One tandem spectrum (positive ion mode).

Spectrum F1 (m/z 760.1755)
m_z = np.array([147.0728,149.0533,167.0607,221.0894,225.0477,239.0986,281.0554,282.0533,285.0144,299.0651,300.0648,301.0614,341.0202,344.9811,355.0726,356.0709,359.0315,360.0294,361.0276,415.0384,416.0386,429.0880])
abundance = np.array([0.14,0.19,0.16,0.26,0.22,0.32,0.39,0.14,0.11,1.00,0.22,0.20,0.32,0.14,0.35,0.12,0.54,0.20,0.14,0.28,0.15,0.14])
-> Likely siloxane background ion. Confidence 0.95. Elutes at 12.0 min.

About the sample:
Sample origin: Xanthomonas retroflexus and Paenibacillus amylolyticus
MS platform: microTOF LC
Extract: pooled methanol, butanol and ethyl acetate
Time: 48 h
Treatment: co-culture interaction zone
Medium: 50% tryptic soy agar
Study: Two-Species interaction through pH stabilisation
